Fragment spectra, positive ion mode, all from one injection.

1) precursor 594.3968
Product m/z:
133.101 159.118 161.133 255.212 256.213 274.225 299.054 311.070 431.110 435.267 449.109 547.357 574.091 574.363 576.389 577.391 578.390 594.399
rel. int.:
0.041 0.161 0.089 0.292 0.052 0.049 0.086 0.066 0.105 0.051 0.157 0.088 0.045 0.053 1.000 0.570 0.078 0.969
Precursor loses H2O to 576.389. Best ion formula, uncertain: C33H56NO8+. This scan alone may not settle the call. Estimated probability 0.77. Retention time: 198 s.

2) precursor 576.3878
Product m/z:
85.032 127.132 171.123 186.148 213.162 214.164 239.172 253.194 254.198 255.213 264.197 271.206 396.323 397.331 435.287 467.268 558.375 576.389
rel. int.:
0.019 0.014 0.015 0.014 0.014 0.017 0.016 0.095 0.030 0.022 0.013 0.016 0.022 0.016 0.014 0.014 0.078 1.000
Precursor loses H2O to 558.375, C6H12O6 to 396.323. Fragment formulas: 558.375 C33H52NO6+, 253.194 C19H25+. Best ion formula, uncertain: C33H54NO7+. Estimated probability 0.80. Retention time: 220 s.
Ranked candidates: 3beta-{O-glucopyranosyloxy}-22alphaN-spirosol-5-ene, CC1CCC2(NC1)OC1CC3C4CC=C5CC(OC6OC(CO)C(O)C(O)C6O)CCC5(C)C4CCC3(C)C1C2C as [M+H]+: 19%; CC1CCC2(OC1)OC1CC3C4CC=C5CC(OC6OC7COC(C7O)C6O)CCC5(C)C4CCC3(C)C1C2C as [M+NH4]+: 5%; not listed: 76%

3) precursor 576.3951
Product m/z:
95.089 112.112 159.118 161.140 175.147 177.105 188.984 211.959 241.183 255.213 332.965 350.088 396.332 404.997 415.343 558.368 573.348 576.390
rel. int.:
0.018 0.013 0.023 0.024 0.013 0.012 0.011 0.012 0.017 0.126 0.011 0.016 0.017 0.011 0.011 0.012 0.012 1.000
Precursor loses C6H12O6 to 396.332. By mass alone: 161.140 C6H17N4O+, 159.118 C12H15+, 112.112 C7H14N+. Retention time: 210 s.

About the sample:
Acquired on: maXis
Study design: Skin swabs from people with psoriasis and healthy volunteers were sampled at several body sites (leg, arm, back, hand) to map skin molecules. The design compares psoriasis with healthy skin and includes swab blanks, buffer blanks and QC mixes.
This injection: run type: blank
Data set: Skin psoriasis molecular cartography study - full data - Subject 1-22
